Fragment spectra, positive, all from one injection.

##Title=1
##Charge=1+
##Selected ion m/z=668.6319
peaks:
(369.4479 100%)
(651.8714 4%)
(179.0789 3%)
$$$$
Composition C45H82NO2+; not identified further. A better scan would help confirm this. Observed at 1746 s.

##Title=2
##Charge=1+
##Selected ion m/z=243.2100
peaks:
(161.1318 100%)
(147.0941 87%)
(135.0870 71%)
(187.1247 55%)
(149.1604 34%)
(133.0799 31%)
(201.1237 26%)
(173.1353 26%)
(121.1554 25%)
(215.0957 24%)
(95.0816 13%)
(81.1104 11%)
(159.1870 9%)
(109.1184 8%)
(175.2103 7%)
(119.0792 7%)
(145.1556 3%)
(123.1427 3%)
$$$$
Composition C18H27+; not identified further. A better scan would help confirm this. Some main peaks are unassigned, so the spectrum may be mixed. Observed at 1744 s.

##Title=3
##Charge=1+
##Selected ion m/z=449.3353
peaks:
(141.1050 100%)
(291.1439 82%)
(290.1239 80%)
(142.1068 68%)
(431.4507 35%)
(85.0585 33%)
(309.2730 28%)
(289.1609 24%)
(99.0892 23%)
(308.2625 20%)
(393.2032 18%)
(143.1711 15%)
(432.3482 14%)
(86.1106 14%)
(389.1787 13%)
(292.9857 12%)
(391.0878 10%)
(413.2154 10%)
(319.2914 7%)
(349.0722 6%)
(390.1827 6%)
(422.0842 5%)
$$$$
Best ion formula, uncertain: C26H45N2O4+. A better scan would help confirm this. Some main peaks are unassigned, so the spectrum may be mixed. Observed at 1728 s.

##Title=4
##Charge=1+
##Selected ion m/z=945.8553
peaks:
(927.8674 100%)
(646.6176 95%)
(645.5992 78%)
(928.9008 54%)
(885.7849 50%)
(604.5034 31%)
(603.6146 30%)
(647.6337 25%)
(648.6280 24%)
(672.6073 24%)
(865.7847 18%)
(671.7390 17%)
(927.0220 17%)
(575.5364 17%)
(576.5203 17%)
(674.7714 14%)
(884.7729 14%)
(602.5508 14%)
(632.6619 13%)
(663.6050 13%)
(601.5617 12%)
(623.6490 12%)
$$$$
Best ion formula, uncertain: C59H113N2O6+. This ion alone may not settle the call. Observed at 1722 s.

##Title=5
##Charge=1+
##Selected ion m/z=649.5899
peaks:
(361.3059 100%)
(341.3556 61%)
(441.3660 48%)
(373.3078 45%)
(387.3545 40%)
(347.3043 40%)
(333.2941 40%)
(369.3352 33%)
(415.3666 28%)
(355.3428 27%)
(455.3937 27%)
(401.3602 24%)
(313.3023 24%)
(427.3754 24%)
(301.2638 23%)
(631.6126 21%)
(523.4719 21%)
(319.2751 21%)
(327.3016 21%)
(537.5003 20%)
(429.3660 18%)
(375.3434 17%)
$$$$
Best ion formula, uncertain: C45H77O2+. A better scan would help confirm this. Some main peaks are unassigned, so the spectrum may be mixed. Observed at 1703 s.

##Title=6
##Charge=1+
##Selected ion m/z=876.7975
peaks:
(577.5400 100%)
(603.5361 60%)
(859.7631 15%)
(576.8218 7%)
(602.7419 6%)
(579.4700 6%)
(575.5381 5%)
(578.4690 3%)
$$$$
Best ion formula, uncertain: C55H106NO6+. A better scan would help confirm this. Observed at 1733 s.

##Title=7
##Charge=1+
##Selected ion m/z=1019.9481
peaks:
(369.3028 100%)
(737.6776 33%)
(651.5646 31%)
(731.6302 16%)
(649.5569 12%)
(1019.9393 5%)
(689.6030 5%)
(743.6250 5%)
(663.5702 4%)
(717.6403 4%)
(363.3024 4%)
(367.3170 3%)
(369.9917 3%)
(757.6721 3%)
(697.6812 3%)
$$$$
Best ion formula, uncertain: C72H123O2+. A better scan would help confirm this. Some main peaks are unassigned, so the spectrum may be mixed. Observed at 1741 s.

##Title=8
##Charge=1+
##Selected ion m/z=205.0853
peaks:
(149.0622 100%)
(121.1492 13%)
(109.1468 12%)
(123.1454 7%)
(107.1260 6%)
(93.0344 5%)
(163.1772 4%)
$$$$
Best ion formula, uncertain: C12H13O3+. Some main peaks are unassigned, so the spectrum may be mixed. Observed at 1744 s.

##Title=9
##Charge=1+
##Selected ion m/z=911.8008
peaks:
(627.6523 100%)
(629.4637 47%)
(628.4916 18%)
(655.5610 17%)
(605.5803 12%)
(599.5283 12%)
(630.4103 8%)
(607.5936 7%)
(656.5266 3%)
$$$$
Composition C57H108NaO6+; not identified further. A better scan would help confirm this. Observed at 1751 s.

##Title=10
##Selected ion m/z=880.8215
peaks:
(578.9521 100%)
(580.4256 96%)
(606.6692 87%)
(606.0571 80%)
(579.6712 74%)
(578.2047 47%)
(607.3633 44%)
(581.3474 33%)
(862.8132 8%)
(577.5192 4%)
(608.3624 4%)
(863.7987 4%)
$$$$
Best ion formula, uncertain: C55H108NO6+. The selected precursor is its M+2 isotope peak. Observed at 1710 s.

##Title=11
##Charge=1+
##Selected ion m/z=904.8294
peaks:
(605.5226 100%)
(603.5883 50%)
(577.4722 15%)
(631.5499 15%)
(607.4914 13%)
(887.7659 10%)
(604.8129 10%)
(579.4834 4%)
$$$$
Best ion formula, uncertain: C57H110NO6+. A better scan would help confirm this. Some main peaks are unassigned, so the spectrum may be mixed. Observed at 1728 s.

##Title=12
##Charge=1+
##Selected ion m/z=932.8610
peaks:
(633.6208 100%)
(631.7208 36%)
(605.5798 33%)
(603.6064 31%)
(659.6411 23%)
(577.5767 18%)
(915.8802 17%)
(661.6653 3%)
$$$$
Best ion formula, uncertain: C59H114NO6+. Observed at 1750 s.

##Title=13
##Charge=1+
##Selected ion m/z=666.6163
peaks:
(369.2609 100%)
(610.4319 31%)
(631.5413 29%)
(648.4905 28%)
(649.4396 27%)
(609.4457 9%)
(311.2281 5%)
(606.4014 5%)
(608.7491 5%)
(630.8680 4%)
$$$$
Best ion formula, uncertain: C45H80NO2+. A better scan would help confirm this. Some main peaks are unassigned, so the spectrum may be mixed. Observed at 1725 s.

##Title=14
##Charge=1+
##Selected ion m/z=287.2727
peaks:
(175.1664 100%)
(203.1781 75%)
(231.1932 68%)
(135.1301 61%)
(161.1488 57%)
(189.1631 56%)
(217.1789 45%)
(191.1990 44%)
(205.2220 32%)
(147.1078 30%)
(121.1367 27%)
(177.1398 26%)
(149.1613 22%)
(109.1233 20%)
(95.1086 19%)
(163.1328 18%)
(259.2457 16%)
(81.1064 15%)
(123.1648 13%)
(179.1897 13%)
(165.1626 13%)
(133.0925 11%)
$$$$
Composition C21H35+; not identified further. A better scan would help confirm this. Some main peaks are unassigned, so the spectrum may be mixed. Observed at 1705 s.

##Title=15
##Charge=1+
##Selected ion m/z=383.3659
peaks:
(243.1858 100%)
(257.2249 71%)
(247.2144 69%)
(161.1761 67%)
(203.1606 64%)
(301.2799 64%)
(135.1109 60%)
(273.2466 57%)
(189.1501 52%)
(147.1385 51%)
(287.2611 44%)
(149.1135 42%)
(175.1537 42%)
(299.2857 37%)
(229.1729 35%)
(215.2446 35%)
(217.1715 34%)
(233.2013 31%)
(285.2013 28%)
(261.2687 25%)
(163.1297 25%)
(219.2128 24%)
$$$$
Composition C28H47+; not identified further. A better scan would help confirm this. Some main peaks are unassigned, so the spectrum may be mixed. Observed at 1718 s.

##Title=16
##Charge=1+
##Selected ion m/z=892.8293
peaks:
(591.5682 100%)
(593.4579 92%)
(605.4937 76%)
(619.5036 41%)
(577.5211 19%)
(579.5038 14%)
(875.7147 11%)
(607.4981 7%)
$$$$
Best ion formula, uncertain: C56H110NO6+. Observed at 1730 s.

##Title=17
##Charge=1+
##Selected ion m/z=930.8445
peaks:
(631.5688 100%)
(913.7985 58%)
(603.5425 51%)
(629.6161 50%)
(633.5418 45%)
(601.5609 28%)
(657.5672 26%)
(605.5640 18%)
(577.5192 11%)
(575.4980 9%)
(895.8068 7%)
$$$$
Composition C59H112NO6+; not identified further. Observed at 1715 s.

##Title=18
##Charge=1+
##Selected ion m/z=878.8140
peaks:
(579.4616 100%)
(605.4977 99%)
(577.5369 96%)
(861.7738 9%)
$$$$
Best ion formula, uncertain: C55H108NO6+. Some main peaks are unassigned, so the spectrum may be mixed. Observed at 1720 s.

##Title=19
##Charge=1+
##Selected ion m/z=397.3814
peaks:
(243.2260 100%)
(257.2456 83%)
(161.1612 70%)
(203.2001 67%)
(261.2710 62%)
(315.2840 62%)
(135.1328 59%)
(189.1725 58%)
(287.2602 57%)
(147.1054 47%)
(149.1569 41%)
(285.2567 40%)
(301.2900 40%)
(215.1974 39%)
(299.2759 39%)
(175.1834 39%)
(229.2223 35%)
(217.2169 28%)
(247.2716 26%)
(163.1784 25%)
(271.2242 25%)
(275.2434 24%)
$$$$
Best ion formula, uncertain: C29H49+. A better scan would help confirm this. Some main peaks are unassigned, so the spectrum may be mixed. Observed at 1727 s.

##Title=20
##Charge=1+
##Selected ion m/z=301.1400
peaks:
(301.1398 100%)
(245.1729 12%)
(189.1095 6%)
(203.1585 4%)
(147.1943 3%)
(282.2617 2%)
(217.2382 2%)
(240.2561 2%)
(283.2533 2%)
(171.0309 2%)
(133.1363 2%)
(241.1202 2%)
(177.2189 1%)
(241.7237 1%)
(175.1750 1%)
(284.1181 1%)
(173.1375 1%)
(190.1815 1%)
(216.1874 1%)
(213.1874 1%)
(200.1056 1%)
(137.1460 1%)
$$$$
Best ion formula, uncertain: C16H22NaO4+. A better scan would help confirm this. Observed at 1749 s.

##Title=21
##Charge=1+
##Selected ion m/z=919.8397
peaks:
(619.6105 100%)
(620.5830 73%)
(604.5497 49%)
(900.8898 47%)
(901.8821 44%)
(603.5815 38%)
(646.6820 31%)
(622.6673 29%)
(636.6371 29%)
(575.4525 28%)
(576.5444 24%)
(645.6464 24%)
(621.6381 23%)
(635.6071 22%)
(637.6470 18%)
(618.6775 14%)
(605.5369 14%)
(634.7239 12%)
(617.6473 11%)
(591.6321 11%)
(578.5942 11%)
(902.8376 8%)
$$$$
Best ion formula, uncertain: C57H111N2O6+. This ion alone may not settle the call. Observed at 1712 s.

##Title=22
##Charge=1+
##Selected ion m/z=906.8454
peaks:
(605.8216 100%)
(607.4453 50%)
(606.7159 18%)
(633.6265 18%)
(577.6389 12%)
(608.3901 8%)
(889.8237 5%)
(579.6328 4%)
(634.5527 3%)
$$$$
Best ion formula, uncertain: C57H112NO6+. Observed at 1749 s.

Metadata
Sample origin: Homo sapiens
Material: plasma
Extract: modified Folch chloroform/methanol
Method: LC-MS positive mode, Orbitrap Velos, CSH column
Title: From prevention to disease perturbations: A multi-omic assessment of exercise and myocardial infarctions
